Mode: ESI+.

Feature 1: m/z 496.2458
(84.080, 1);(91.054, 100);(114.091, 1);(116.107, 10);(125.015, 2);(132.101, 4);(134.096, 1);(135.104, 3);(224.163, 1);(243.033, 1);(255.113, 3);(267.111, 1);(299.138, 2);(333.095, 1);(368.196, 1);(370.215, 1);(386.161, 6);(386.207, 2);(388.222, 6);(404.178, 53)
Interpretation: By mass alone: 116.107 C6H14NO+, 91.054 C7H7+. Commonly read as 91.054 (benzyl or tropylium), though other structures fit. Formula: undetermined. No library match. Eluted at 4.2 min.

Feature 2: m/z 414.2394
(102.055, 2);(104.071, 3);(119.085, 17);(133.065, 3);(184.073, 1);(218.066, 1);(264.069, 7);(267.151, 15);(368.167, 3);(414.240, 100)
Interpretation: By mass alone: 119.085 C9H11+, 104.071 C4H10NO2+, 102.055 C4H8NO2+. Formula: undetermined. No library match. Eluted at 4.4 min.

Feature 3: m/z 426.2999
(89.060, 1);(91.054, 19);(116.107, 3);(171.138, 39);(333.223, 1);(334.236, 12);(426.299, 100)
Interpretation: Ion formula probably C27H40NO3+. Confidence 0.84. Eluted at 4.2 min.
Fragment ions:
m/z 426.299 C27H40NO3+ precursor
m/z 334.236 C20H32NO3+ loss of C7H8
m/z 171.138 C10H19O2+
m/z 116.107 C6H14NO+
m/z 91.054 C7H7+

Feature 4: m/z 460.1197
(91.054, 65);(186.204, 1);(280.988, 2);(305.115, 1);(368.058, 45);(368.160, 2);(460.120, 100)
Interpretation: By mass alone: 91.054 C7H7+. Commonly read as 91.054 (benzyl or tropylium), though other structures fit. Ranked ion formulas (unconfirmed): C18H26N3O7S2+ 0.24. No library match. Eluted at 3.5 min.

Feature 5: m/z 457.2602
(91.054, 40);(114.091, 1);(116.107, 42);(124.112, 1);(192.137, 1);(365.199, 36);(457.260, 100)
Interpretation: By mass alone: 116.107 C6H14NO+, 91.054 C7H7+. Commonly read as 91.054 (benzyl or tropylium), though other structures fit. Ranked ion formulas (unconfirmed): C27H38ClN2O2+ 0.43. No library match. Eluted at 4.2 min.

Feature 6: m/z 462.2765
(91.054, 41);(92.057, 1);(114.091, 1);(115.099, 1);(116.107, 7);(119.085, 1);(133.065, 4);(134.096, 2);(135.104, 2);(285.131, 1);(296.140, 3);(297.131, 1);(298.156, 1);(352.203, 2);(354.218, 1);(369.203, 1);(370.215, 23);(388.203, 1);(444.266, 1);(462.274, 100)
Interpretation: By mass alone: 116.107 C6H14NO+, 91.054 C7H7+. Commonly read as 91.054 (benzyl or tropylium), though other structures fit. Formula: undetermined. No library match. Eluted at 4.4 min.

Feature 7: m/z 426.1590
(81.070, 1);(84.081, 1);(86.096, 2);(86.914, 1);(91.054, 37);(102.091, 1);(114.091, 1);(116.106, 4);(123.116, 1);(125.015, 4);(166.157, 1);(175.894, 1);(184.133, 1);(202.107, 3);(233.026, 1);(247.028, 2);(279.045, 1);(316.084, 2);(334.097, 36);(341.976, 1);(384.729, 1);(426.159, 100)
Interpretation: By mass alone: 91.054 C7H7+, 86.096 C5H12N+. Commonly read as 91.054 (benzyl or tropylium), though other structures fit. Formula: undetermined. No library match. Eluted at 3.4 min.

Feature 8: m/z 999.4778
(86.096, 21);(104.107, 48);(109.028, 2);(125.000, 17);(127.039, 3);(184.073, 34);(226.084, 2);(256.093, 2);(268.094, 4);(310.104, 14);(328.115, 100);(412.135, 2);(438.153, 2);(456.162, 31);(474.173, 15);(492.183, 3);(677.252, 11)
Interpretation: By mass alone: 104.107 C5H14NO+, 86.096 C5H12N+. Commonly read as 104.107 (choline), though other structures fit. Formula: undetermined. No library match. Eluted at 4.3 min.

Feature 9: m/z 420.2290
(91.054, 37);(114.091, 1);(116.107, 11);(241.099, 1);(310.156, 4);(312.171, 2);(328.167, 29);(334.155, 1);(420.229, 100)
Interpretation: By mass alone: 116.107 C6H14NO+, 91.054 C7H7+. Commonly read as 91.054 (benzyl or tropylium), though other structures fit. Ranked ion formulas (unconfirmed): C23H35NO4P+ 0.39. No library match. Eluted at 3.8 min.

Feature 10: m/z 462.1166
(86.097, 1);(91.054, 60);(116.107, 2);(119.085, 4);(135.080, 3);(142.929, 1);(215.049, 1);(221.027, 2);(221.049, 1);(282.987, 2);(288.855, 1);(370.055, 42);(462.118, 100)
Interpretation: Ranked ion formulas (unconfirmed): C25H20NO8+ 0.56; C17H24N3O10S+ 0.35. Under C25H20NO8+: peaks explained: 370.055 C18H12NO8+, 135.080 C9H11O+, 119.085 C9H11+, 91.054 C7H7+. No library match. Eluted at 3.5 min.

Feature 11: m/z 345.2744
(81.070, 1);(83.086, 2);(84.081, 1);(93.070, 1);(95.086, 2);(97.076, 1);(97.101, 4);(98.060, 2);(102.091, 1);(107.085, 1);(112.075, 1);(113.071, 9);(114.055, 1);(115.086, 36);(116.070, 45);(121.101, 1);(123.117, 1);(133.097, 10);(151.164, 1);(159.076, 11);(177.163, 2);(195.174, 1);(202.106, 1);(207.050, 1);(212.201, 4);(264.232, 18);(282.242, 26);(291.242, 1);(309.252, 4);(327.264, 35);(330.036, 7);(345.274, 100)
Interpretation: Likely 3-hydroxytridecanoyl ornithine, CCCCCCCCCCC(O)CC(=O)NC(CCCN)C(=O)O or a close isomer (C18H36N2O4, [M+H]+). Confidence 0.81. Eluted at 3.7 min.
Fragment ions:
m/z 345.274 C18H37N2O4+ precursor
m/z 327.264 C18H35N2O3+ loss of H2O
m/z 309.252 C18H33N2O2+ loss of 2 H2O
m/z 282.242 C17H32NO2+ loss of CH5NO2
m/z 264.232 C17H30NO+ loss of CH7NO3
m/z 212.201 C13H26NO+
m/z 177.163 C13H21+
m/z 159.076 C6H11N2O3+
m/z 133.097 C5H13N2O2+
m/z 116.070 C5H10NO2+
m/z 115.086 C5H11N2O+
m/z 113.071 C5H9N2O+
m/z 97.101 C7H13+
m/z 95.086 C7H11+
Possible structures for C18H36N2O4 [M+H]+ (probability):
3-hydroxytridecanoyl ornithine, CCCCCCCCCCC(O)CC(=O)NC(CCCN)C(=O)O: 0.47
CCCCCCCCCCC(O)CC(=O)NCCCC(N)C(=O)O (in silico): 0.05
something else: 0.48

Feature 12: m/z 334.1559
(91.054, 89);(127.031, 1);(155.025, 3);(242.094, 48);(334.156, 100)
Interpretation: Ion formula probably C19H25ClNO2+. Confidence 0.63. Eluted at 3.5 min.
Fragment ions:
m/z 334.156 C19H25ClNO2+ precursor
m/z 242.094 C12H17ClNO2+ loss of C7H8
m/z 91.054 C7H7+

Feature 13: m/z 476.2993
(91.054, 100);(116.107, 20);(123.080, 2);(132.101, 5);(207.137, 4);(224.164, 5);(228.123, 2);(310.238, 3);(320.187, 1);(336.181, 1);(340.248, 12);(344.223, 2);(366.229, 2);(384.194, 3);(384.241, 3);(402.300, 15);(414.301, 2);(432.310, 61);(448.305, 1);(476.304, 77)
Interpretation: Neutral losses: CO2 to 432.310, C2H2O3 to 402.300. Ranked ion formulas (unconfirmed): C27H42NO6+ 0.89. Under C27H42NO6+: peaks explained: 432.310 C26H42NO4+, 402.300 C25H40NO3+, 340.248 C19H34NO4+, 224.164 C13H22NO2+, 207.137 C13H19O2+, 132.101 C6H14NO2+, 116.107 C6H14NO+, 91.054 C7H7+. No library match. Eluted at 3.9 min.

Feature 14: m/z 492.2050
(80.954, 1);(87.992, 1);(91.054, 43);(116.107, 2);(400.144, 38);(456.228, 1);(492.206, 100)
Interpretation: By mass alone: 91.054 C7H7+. Commonly read as 91.054 (benzyl or tropylium), though other structures fit. Ranked ion formulas (unconfirmed): C21H34NO12+ 0.28. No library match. Eluted at 4.5 min.

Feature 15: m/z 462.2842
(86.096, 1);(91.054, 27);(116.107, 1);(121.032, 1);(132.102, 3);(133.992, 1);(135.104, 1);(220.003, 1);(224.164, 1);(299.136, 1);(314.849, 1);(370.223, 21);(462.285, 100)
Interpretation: Ranked ion formulas (unconfirmed): C26H40NO6+ 0.85. If right, neutral C26H39NO6, [M+H]+. Under C26H40NO6+: fragment formulas: 370.223 C19H32NO6+, 132.102 C6H14NO2+, 91.054 C7H7+. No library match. Eluted at 3.9 min.

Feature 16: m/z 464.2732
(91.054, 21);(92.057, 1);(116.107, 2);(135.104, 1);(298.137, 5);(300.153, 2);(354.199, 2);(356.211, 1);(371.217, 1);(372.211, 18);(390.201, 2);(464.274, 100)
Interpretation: By mass alone: 116.107 C6H14NO+, 91.054 C7H7+. Commonly read as 91.054 (benzyl or tropylium), though other structures fit. Formula: undetermined. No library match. Eluted at 4.1 min.

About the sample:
Sample origin: Homo sapiens
Instrument: Q Exactive
Preparation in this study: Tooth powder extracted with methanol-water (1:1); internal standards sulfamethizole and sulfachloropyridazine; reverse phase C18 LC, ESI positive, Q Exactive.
Material: tooth powder
Method: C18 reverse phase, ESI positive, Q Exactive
Clinical group: no disease reported
Extract: methanol-water (1:1)
Project: phase2 1000 teeth
Keywords: Teeth, Stains
